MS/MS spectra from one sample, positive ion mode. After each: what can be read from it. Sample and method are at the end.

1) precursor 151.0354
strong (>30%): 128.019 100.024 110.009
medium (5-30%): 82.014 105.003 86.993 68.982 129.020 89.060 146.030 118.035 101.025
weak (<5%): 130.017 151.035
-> Probably not a sample metabolite as such: magnesium adduct ion, MgC5H7N2O2+. RT 4.4 min.

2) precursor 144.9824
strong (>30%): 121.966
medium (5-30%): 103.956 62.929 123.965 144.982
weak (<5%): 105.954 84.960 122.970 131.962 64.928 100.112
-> Reads as inorganic or metal-containing ion. RT 4.4 min.

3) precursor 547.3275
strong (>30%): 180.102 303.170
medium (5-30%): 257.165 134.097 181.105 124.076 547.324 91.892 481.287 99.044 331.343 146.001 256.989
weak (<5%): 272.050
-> Ion formula probably C32H43N4O4+. RT 4.3 min.
Peak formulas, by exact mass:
  99.044 = C5H7O2+
  124.076 = C7H10NO+
  134.097 = C9H12N+
  180.102 = C10H14NO2+
  257.165 = C16H21N2O+
  303.170 = C17H23N2O3+
  547.324 = C32H43N4O4+ (precursor)

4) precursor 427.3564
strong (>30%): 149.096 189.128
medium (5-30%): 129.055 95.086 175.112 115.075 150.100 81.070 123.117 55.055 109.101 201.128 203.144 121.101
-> Ion C29H47O2+, likely [M+H]+ of C29H46O2; structure open. Class: Prenol lipids. RT 4.7 min.
Peak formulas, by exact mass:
  55.055 = C4H7+
  81.070 = C6H9+
  95.086 = C7H11+
  109.101 = C8H13+
  115.075 = C6H11O2+
  121.101 = C9H13+
  123.117 = C9H15+
  149.096 = C10H13O+
  175.112 = C12H15O+
  189.128 = C13H17O+
  201.128 = C14H17O+
  203.144 = C14H19O+
Candidates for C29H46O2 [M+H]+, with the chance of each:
  CC(C)=CCCC(C)=CCCC(C)CCCC1(C)CCc2c(C)c(O)c(C)c(C)c2O1 (0.14)
  CC(=CCCC1(C)CCc2c(C)cc(C)c(C)c2O1)CCC=C(C)CCCC(C)CO (in silico) (0.09)
  none of these (0.77)

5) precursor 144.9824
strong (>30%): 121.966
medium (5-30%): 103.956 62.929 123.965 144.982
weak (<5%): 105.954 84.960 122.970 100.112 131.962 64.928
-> Reads as inorganic or metal-containing ion. RT 4.6 min.

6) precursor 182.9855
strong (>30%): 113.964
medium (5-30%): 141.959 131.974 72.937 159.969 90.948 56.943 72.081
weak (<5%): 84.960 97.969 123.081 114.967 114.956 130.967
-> Reads as inorganic or metal-containing ion. RT 3.9 min.

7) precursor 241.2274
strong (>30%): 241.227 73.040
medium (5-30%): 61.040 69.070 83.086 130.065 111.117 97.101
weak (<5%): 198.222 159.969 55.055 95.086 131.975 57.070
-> Ion C14H29N2O+, likely [M+H]+ of C14H28N2O; structure open. RT 4.2 min.
Peak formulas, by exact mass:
  55.055 = C4H7+
  57.070 = C4H9+
  69.070 = C5H9+
  73.040 = C2H5N2O+
  83.086 = C6H11+
  95.086 = C7H11+
  97.101 = C7H13+
  111.117 = C8H15+
  198.222 = C13H28N+
  241.227 = C14H29N2O+ (precursor)
Candidates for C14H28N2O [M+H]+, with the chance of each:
  5,5-dipentyl-1,3-diazinan-2-one, CCCCCC1(CCCCC)CNC(=O)NC1 (0.08)
  4-undecylimidazolidin-2-one, CCCCCCCCCCCC1CNC(=O)N1 (0.08)
  none of these (0.84)

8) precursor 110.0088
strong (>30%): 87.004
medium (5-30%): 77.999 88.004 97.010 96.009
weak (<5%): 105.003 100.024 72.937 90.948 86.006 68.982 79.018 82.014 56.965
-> Probably not a sample metabolite as such: magnesium adduct ion, MgC3H4NO2+. RT 4.4 min.

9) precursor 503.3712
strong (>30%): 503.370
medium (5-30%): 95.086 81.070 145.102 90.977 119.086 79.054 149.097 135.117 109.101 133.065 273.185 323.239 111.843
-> Ion C29H52NaO5+, likely [M+Na]+ of C29H52O5; structure open. This ion alone may not settle the call. RT 4.4 min.
Peak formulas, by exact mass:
  79.054 = C6H7+
  81.070 = C6H9+
  95.086 = C7H11+
  109.101 = C8H13+
  119.086 = C9H11+
  133.065 = C9H9O+
  135.117 = C10H15+
  145.102 = C11H13+
  149.097 = C10H13O+
  273.185 = C18H25O2+
  503.370 = C29H52NaO5+ (precursor)

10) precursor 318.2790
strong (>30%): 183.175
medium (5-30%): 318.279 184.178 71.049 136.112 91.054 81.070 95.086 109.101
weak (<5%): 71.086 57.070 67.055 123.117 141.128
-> Ion C21H36NO+, likely [M]+ of C21H36NO; structure open. Class: Benzene and substituted derivatives. RT 4.5 min.
Peak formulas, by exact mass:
  71.049 = C4H7O+
  81.070 = C6H9+
  91.054 = C7H7+
  95.086 = C7H11+
  109.101 = C8H13+
  136.112 = C9H14N+
  183.175 = C12H23O+
  318.279 = C21H36NO+ (precursor)
Candidates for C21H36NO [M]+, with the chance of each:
  CCCCCCCCC(=O)CCC[N+](C)(C)Cc1ccccc1 (in silico) (0.22)
  none of these (0.78)

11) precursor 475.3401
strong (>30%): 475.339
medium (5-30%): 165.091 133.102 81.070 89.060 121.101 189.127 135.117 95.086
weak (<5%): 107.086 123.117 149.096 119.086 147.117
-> Ion C27H48NaO5+, likely [M+Na]+ of C27H48O5; structure open. This ion alone may not settle the call. RT 4.3 min.
Peak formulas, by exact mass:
  81.070 = C6H9+
  95.086 = C7H11+
  107.086 = C8H11+
  119.086 = C9H11+
  121.101 = C9H13+
  123.117 = C9H15+
  133.102 = C10H13+
  135.117 = C10H15+
  147.117 = C11H15+
  149.096 = C10H13O+
  165.091 = C10H13O2+
  189.127 = C13H17O+
  475.339 = C27H48NaO5+ (precursor)

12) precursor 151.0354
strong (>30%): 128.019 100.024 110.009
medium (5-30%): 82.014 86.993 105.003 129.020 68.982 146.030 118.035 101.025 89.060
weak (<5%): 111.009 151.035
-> Probably not a sample metabolite as such: magnesium adduct ion, MgC5H7N2O2+. RT 3.9 min.

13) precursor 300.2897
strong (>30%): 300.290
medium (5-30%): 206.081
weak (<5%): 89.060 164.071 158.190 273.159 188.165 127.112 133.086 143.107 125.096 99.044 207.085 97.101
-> Ion formula probably C18H38NO2+. RT 3.9 min.

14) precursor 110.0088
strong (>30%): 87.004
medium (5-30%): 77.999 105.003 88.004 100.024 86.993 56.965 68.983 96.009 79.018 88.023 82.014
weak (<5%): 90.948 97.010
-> Probably not a sample metabolite as such: magnesium adduct ion, MgC3H4NO2+. RT 3.8 min.

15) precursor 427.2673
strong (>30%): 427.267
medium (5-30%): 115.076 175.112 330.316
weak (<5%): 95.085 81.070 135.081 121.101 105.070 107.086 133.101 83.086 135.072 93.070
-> Low-mass fragments fit 135.081 C9H11O+, 133.101 C10H13+, 121.101 C9H13+, 115.076 C6H11O2+, 107.086 C8H11+, 105.070 C8H9+, 95.085 C7H11+, 93.070 C7H9+, 83.086 C6H11+, 81.070 C6H9+. RT 4.2 min.

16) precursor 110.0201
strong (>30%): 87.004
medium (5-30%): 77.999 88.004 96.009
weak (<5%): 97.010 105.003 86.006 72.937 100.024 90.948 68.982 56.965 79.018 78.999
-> Probably not a sample metabolite as such: magnesium adduct ion, MgC2H4N3O+. A better scan would help confirm this. RT 4.5 min.

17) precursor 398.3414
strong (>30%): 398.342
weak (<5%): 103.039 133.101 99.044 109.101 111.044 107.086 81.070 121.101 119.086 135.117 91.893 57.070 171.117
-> Ion formula probably C27H44NO+. A better scan would help confirm this. RT 4.1 min.
Peak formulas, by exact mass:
  57.070 = C4H9+
  81.070 = C6H9+
  107.086 = C8H11+
  109.101 = C8H13+
  119.086 = C9H11+
  121.101 = C9H13+
  133.101 = C10H13+
  135.117 = C10H15+
  171.117 = C13H15+
  398.342 = C27H44NO+ (precursor)
Candidates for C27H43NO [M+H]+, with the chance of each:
  Solanidine, CC1CCC2C(C)C3C(CC4C5CC=C6CC(O)CCC6(C)C5CCC43C)N2C1 (0.30)
  none of these (0.70)

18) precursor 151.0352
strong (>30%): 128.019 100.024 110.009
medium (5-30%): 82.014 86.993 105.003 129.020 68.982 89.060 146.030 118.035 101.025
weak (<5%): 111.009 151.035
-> Probably not a sample metabolite as such: magnesium adduct ion, MgC5H7N2O2+. RT 4.2 min.

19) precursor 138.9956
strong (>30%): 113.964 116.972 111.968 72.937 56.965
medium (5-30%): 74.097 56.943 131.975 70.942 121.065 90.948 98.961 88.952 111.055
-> Reads as inorganic or metal-containing ion. RT 4.6 min.

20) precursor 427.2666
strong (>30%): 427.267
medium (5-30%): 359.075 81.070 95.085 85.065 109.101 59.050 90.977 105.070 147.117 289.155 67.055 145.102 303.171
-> Ion formula probably C21H40NaO7+. This ion alone may not settle the call. RT 3.9 min.
Peak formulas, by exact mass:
  59.050 = C3H7O+
  67.055 = C5H7+
  81.070 = C6H9+
  85.065 = C5H9O+
  95.085 = C7H11+
  105.070 = C8H9+
  109.101 = C8H13+
  145.102 = C11H13+
  147.117 = C11H15+
  427.267 = C21H40NaO7+ (precursor)

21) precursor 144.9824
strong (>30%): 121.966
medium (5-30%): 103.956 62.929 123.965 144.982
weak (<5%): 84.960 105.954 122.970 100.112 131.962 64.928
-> Reads as inorganic or metal-containing ion. RT 4.1 min.

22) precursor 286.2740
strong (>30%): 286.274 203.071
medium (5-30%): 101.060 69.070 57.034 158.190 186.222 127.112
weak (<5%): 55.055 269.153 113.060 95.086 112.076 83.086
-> Ion formula probably C17H36NO2+. RT 4.0 min.
Peak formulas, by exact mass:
  55.055 = C4H7+
  57.034 = C3H5O+
  69.070 = C5H9+
  83.086 = C6H11+
  95.086 = C7H11+
  101.060 = C5H9O2+
  112.076 = C6H10NO+
  113.060 = C6H9O2+
  127.112 = C8H15O+
  158.190 = C10H24N+
  186.222 = C12H28N+
  286.274 = C17H36NO2+ (precursor)

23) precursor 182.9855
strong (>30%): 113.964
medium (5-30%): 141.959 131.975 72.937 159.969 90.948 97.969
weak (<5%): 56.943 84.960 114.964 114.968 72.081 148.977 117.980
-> Reads as inorganic or metal-containing ion. RT 4.2 min.

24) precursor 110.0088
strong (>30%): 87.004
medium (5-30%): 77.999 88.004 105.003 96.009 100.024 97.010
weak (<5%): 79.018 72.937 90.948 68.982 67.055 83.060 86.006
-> Probably not a sample metabolite as such: magnesium adduct ion, MgC3H4NO2+. RT 4.2 min.

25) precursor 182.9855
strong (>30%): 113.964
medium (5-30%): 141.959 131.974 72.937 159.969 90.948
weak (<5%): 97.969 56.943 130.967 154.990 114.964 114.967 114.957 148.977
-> Reads as inorganic or metal-containing ion. RT 4.5 min.

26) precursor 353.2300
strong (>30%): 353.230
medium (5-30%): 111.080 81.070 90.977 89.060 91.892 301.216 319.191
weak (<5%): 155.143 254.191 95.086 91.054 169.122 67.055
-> Ion formula probably C18H34NaO5+. A better scan would help confirm this. RT 4.3 min.
Peak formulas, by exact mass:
  67.055 = C5H7+
  81.070 = C6H9+
  91.054 = C7H7+
  95.086 = C7H11+
  111.080 = C7H11O+
  155.143 = C10H19O+
  169.122 = C10H17O2+
  353.230 = C18H34NaO5+ (precursor)

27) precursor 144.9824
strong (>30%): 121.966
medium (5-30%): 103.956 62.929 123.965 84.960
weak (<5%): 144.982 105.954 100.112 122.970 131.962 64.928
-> Reads as inorganic or metal-containing ion. RT 3.9 min.

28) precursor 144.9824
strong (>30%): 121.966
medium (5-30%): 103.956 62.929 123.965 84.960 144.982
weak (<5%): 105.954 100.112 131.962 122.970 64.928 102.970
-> Reads as inorganic or metal-containing ion. RT 3.7 min.

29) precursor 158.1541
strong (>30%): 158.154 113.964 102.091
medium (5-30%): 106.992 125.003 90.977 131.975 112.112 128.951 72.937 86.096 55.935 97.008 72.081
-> Ion formula probably C9H20NO+. Much of the strong signal is not assigned to this ion. RT 4.4 min.

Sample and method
Organism or sample type: Homo sapiens
Instrument: Q Exactive
Study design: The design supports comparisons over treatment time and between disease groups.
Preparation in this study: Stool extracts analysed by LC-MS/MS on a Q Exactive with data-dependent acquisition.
This injection: material: feces; clinical group: inflammatory bowel disease; time: week 6
Data set: Untargeted Metabolomics Samples UCSD
